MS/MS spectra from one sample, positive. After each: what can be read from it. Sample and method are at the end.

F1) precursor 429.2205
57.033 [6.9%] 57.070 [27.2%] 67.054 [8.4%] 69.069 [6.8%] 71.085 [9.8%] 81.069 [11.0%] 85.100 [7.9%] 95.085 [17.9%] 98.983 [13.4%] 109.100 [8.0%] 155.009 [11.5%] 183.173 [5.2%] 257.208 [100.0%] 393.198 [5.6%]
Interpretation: Tentatively the lipid LPG 12:0 (C18H37O9P, [M+H]+). Confidence 0.63. Elutes at 7.0 min.
Peak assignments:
257.208 C15H29O3+ loss of C3H9O6P
183.173 C12H23O+
155.009 C3H8O5P+
109.100 C8H13+
98.983 H4O4P+
95.085 C7H11+
85.100 C6H13+
81.069 C6H9+
71.085 C5H11+
69.069 C5H9+
67.054 C5H7+
57.070 C4H9+
57.033 C3H5O+

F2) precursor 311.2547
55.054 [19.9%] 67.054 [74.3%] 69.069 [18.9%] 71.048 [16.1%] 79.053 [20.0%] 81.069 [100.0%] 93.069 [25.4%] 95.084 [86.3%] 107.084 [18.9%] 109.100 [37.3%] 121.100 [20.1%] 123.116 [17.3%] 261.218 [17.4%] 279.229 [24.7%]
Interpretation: Ion formula probably C19H35O3+. This scan alone may not settle the call. Confidence 0.70. Elutes at 7.1 min.
Peak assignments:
279.229 C18H31O2+ loss of CH4O
123.116 C9H15+ loss of C10H20O3
121.100 C9H13+ loss of C10H22O3
109.100 C8H13+
107.084 C8H11+
95.084 C7H11+
93.069 C7H9+
81.069 C6H9+
79.053 C6H7+
71.048 C4H7O+
69.069 C5H9+
67.054 C5H7+
55.054 C4H7+

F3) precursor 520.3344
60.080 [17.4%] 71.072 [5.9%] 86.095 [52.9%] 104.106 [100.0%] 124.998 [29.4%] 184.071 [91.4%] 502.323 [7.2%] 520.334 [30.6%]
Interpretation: Ion C26H51NO7P+, likely [M]+ of C26H51NO7P; structure open. Class: Glycerophospholipids. This scan alone may not settle the call. Confidence 0.76. Elutes at 7.2 min.
Peak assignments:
520.334 precursor
184.071 C5H15NO4P+
124.998 C2H6O4P+
104.106 C5H14NO+
86.095 C5H12N+
60.080 C3H10N+

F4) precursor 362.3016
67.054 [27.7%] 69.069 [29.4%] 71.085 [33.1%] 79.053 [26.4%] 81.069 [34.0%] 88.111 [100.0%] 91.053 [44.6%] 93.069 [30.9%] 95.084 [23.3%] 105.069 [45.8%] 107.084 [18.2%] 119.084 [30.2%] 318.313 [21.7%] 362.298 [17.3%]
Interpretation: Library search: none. Tentative formulas, best first: C23H40NO2+ (score 0.26, explains 100%). Precursor loses CO2 to 318.313. Small ions: 88.111 C5H14N+, 71.085 C5H11+, 69.069 C5H9+. Elutes at 7.2 min.

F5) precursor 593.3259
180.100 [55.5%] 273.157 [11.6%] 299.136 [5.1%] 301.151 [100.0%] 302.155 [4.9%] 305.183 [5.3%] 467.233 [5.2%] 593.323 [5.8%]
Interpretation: Ion C33H45N4O6+, likely [M+H]+ of C33H44N4O6; structure open. This scan alone may not settle the call. Confidence 0.75. Elutes at 7.2 min.
Possible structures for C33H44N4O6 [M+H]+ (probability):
Urobilinogen, CCC1=C(C)C(Cc2[nH]c(Cc3[nH]c(CC4NC(=O)C(C)=C4CC)c(C)c3CCC(=O)O)c(CCC(=O)O)c2C)NC1=O 0.26
something else 0.74

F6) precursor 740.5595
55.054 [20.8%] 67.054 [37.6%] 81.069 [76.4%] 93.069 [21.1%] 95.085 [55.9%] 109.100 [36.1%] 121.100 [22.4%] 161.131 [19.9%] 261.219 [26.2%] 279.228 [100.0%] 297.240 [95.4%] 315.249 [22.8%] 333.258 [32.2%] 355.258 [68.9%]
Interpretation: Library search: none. No confident formula. Small ions: 55.054 C4H7+. Elutes at 7.3 min.

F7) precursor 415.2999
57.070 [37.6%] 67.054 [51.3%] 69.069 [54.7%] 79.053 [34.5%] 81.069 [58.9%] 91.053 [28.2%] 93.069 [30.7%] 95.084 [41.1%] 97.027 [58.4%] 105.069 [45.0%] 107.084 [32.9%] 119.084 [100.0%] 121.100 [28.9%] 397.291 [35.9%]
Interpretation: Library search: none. No confident formula. Precursor loses H2O to 397.291. Small ions: 69.069 C5H9+, 57.070 C4H9+. Elutes at 7.3 min.

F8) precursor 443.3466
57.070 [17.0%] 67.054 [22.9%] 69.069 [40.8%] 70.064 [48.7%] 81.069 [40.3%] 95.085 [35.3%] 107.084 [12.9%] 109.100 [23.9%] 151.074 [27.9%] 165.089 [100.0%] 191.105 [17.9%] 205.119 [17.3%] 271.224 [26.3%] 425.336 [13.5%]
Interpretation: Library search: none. Tentative formulas, best first: C24H47N2O5+ (score 0.64, explains 100%). Top candidate: [M+H]+ of C24H46N2O5. If C24H47N2O5+: peaks explained: 425.336 C24H45N2O4+, 271.224 C16H31O3+, 205.119 C8H17N2O4+, 165.089 C10H13O2+, 151.074 C9H11O2+, 109.100 C8H13+, 107.084 C8H11+, 95.085 C7H11+, 81.069 C6H9+, 70.064 C4H8N+, 69.069 C5H9+, 67.054 C5H7+, 57.070 C4H9+. Precursor loses H2O to 425.336. Elutes at 7.4 min.

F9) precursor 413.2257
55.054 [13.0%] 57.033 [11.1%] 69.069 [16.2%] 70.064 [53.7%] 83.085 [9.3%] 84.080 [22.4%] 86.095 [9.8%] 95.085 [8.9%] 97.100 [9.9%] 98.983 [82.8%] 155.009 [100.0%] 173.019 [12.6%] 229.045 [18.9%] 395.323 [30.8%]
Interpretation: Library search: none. No confident formula. Small ions: 97.100 C7H13+, 86.095 C5H12N+, 84.080 C5H10N+, 83.085 C6H11+, 70.064 C4H8N+, 69.069 C5H9+, 57.033 C3H5O+, 55.054 C4H7+. Commonly read as 84.080 (lysine or pipecolate immonium), 70.064 (proline immonium), though other structures fit. Elutes at 7.5 min.

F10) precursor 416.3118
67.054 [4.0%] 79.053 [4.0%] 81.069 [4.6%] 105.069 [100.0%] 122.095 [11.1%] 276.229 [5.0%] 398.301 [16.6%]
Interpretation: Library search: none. Tentative formulas, best first: C26H42NO3+ (score 0.66, explains 95%); C21H42N3O5+ (score 0.30, explains 100%). If C26H42NO3+: fragments: 398.301 C26H40NO2+, 122.095 C8H12N+, 105.069 C8H9+, 81.069 C6H9+, 79.053 C6H7+, 67.054 C5H7+. Precursor loses H2O to 398.301. Elutes at 7.5 min.

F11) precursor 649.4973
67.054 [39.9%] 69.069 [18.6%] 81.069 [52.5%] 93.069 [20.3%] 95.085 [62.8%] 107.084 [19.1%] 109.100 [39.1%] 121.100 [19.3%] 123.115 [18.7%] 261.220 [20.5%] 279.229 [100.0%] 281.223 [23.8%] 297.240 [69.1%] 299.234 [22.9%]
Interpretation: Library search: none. Tentative formulas, best first: C39H70O5P+ (score 0.10, explains 100%). Small ions: 69.069 C5H9+. Elutes at 7.6 min.

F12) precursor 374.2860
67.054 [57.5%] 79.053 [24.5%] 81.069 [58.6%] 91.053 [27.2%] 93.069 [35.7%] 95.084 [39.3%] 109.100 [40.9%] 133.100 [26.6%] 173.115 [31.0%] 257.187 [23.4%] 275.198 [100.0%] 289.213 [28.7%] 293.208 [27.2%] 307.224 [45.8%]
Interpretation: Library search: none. Tentative formulas, best first: C20H40NO5+ (score 0.29, explains 100%). Elutes at 7.7 min.

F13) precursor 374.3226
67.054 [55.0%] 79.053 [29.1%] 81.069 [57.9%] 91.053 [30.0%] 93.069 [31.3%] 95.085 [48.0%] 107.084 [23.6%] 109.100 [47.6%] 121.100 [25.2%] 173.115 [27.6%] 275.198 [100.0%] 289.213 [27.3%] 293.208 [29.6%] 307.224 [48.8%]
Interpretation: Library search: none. No confident formula. Elutes at 7.7 min.

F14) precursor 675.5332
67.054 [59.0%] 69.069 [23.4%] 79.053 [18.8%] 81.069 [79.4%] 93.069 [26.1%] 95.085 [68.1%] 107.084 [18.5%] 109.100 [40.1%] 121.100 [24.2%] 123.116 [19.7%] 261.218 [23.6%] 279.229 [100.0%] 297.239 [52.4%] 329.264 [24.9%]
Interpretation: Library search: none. Tentative formulas, best first: C45H71O4+ (score 0.21, explains 95%); C38H75O9+ (score 0.08, explains 95%). Small ions: 69.069 C5H9+. Elutes at 7.7 min.

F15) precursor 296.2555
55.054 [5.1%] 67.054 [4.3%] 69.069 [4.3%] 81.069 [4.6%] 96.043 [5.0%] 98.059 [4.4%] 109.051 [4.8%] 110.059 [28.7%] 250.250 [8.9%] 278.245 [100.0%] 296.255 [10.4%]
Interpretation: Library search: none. Tentative formulas, best first: C18H34NO2+ (score 0.82, explains 100%). If C18H34NO2+: fragments: 278.245 C18H32NO+, 250.250 C17H32N+, 110.059 C6H8NO+, 98.059 C5H8NO+, 96.043 C5H6NO+, 81.069 C6H9+, 69.069 C5H9+, 67.054 C5H7+, 55.054 C4H7+. Precursor loses H2O to 278.245. Elutes at 7.7 min.

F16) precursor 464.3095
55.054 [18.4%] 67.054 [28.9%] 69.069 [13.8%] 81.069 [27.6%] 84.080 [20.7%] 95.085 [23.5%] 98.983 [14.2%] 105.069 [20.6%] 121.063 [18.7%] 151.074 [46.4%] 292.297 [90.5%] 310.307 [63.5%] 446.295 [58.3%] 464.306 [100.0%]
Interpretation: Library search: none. No confident formula. Small ions: 84.080 C5H10N+, 69.069 C5H9+, 55.054 C4H7+. Commonly read as 84.080 (lysine or pipecolate immonium), though other structures fit. Elutes at 7.8 min.

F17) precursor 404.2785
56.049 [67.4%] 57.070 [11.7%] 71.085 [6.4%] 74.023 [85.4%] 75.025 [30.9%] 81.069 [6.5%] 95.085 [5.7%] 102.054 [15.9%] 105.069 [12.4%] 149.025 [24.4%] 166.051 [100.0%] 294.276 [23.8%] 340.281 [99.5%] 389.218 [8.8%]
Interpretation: Ion C21H42NO4S+, likely [M+H]+ of C21H41NO4S; structure open. This scan alone may not settle the call. Confidence 0.74. Elutes at 7.8 min.
Peak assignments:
294.276 C19H36NO+ loss of C2H6O3S
149.025 C5H9O3S+
105.069 C8H9+
102.054 C4H8NO2+
95.085 C7H11+
81.069 C6H9+
74.023 C2H4NO2+
71.085 C5H11+
57.070 C4H9+
56.049 C3H6N+
Possible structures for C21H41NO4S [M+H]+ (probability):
2-(hexadecanoylamino)-4-methylsulfinylbutanoic acid, CCCCCCCCCCCCCCCC(=O)NC(CCS(C)=O)C(=O)O (in silico) 0.12
something else 0.88

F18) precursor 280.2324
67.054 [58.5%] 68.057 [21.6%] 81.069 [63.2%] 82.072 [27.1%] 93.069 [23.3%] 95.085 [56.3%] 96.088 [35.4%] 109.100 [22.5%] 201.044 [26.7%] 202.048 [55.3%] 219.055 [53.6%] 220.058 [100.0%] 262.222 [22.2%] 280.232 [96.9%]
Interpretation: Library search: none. No confident formula. Precursor loses H2O to 262.222. Elutes at 7.8 min.

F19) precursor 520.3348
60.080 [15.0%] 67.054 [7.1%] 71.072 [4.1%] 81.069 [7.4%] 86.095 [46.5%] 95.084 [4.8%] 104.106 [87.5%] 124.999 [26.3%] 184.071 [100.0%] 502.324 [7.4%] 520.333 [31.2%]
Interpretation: Ion formula probably C26H51NO7P+. This scan alone may not settle the call. Confidence 0.65. Elutes at 7.9 min.
Peak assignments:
502.324 C26H49NO6P+ loss of H2O
184.071 C5H15NO4P+
124.999 C2H6O4P+
104.106 C5H14NO+
95.084 C7H11+
86.095 C5H12N+
81.069 C6H9+
67.054 C5H7+
60.080 C3H10N+

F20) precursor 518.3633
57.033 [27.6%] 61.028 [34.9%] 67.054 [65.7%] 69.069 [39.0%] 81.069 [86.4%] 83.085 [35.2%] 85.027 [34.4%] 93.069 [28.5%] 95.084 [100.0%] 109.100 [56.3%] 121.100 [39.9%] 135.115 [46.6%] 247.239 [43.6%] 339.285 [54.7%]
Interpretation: Ion formula probably C25H54NNaO6P+. This ion alone may not settle the call. Confidence 0.59. Elutes at 7.9 min.
Peak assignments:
339.285 C19H40NaO3+ loss of C6H14NO3P
83.085 C6H11+
69.069 C5H9+
61.028 C2H5O2+
57.033 C3H5O+

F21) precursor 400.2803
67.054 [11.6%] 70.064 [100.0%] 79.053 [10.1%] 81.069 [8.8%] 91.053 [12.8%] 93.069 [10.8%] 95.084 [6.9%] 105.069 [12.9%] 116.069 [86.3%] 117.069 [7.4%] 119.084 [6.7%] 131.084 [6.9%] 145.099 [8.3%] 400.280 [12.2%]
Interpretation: Ion formula probably C25H38NO3+. This scan alone may not settle the call. Confidence 0.68. Elutes at 7.9 min.
Peak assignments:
400.280 precursor
145.099 C11H13+
131.084 C10H11+
119.084 C9H11+
117.069 C9H9+
116.069 C5H10NO2+
105.069 C8H9+
95.084 C7H11+
93.069 C7H9+
91.053 C7H7+
81.069 C6H9+
79.053 C6H7+
70.064 C4H8N+
67.054 C5H7+

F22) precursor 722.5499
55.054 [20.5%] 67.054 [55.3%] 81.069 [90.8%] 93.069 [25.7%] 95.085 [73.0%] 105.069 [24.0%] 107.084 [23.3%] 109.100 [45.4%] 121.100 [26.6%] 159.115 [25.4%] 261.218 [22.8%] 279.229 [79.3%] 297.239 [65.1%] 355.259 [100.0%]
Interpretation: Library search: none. No confident formula. Small ions: 55.054 C4H7+. Elutes at 8.0 min.

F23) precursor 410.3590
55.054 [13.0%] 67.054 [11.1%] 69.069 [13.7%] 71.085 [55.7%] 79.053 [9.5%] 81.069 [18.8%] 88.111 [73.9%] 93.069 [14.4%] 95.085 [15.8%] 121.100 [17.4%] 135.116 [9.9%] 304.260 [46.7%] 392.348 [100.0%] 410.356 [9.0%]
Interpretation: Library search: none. Tentative formulas, best first: C25H48NO3+ (score 0.86, explains 92%). Top candidate: [M+H]+ of C25H47NO3. If C25H48NO3+: main product ions: 392.348 C25H46NO2+, 135.116 C10H15+, 121.100 C9H13+, 95.085 C7H11+, 93.069 C7H9+, 88.111 C5H14N+, 81.069 C6H9+, 79.053 C6H7+, 71.085 C5H11+, 69.069 C5H9+, 67.054 C5H7+, 55.054 C4H7+. Precursor loses H2O to 392.348. Elutes at 8.1 min.

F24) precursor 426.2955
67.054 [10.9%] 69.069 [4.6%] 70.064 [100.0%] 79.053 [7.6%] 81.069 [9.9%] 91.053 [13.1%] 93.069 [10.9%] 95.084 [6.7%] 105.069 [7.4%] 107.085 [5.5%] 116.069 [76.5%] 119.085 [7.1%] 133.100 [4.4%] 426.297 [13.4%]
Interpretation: Ion C27H40NO3+, likely [M+H]+ of C27H39NO3; structure open. Class: Carboxylic acids and derivatives. This scan alone may not settle the call. Confidence 0.71. Elutes at 8.2 min.
Peak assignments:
426.297 precursor
133.100 C10H13+
119.085 C9H11+
116.069 C5H10NO2+
107.085 C8H11+
105.069 C8H9+
95.084 C7H11+
93.069 C7H9+
91.053 C7H7+
81.069 C6H9+
79.053 C6H7+
70.064 C4H8N+
69.069 C5H9+
67.054 C5H7+

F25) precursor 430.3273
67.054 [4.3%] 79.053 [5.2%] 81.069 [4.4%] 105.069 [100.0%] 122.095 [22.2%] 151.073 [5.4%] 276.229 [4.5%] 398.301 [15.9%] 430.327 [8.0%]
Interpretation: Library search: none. Tentative formulas, best first: C22H44N3O5+ (score 0.22, explains 100%); C27H44NO3+ (score 0.11, explains 100%). Precursor loses CH4O to 398.301. Elutes at 8.2 min.

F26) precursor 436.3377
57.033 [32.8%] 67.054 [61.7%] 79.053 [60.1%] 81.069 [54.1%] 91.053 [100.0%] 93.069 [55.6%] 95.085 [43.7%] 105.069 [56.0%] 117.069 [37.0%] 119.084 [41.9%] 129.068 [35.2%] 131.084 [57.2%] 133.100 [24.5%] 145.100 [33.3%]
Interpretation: Tentatively the lipid MG 23:5 (C26H42O4, [M+NH4]+). This scan alone may not settle the call. Confidence 0.55. Elutes at 8.3 min.
Peak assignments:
145.100 C11H13+
133.100 C10H13+
131.084 C10H11+
129.068 C10H9+
119.084 C9H11+
117.069 C9H9+
105.069 C8H9+
95.085 C7H11+
93.069 C7H9+
91.053 C7H7+
81.069 C6H9+
79.053 C6H7+
67.054 C5H7+
57.033 C3H5O+

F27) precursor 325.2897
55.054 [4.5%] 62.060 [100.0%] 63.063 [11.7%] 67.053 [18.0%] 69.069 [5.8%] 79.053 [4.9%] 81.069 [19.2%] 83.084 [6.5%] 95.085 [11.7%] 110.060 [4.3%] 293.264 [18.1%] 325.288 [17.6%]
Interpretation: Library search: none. No confident formula. Precursor loses CH4O to 293.264. Small ions: 83.084 C6H11+, 69.069 C5H9+, 62.060 C2H8NO+. Elutes at 8.4 min.

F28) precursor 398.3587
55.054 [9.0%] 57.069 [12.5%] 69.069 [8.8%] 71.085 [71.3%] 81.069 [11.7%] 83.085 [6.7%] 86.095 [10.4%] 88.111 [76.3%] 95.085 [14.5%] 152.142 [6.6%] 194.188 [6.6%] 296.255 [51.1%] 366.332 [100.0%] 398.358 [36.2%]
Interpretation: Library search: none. Tentative formulas, best first: C24H48NO3+ (score 0.84, explains 100%). Top candidate: [M+H]+ of C24H47NO3. If C24H48NO3+: fragments: 366.332 C23H44NO2+, 296.255 C18H34NO2+, 194.188 C13H24N+, 152.142 C10H18N+, 95.085 C7H11+, 88.111 C5H14N+, 86.095 C5H12N+, 83.085 C6H11+, 81.069 C6H9+, 71.085 C5H11+, 69.069 C5H9+, 57.069 C4H9+, 55.054 C4H7+. Precursor loses CH4O to 366.332. Elutes at 8.6 min.

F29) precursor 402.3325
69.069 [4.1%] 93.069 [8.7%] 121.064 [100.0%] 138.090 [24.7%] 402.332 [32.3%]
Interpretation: Ion C26H44NO2+, likely [M+H]+ of C26H43NO2; structure open. This scan alone may not settle the call. Confidence 0.72. Elutes at 8.6 min.
Peak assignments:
402.332 precursor
138.090 C8H12NO+
121.064 C8H9O+
93.069 C7H9+
69.069 C5H9+

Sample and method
Organism: Mus musculus
Acquired on: Q Exactive
Study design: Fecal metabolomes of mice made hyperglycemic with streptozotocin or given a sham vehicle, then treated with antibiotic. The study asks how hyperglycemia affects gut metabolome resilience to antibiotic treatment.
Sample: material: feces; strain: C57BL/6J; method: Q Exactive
Project: Hyperglycemic Gut Antibiotic Resilience
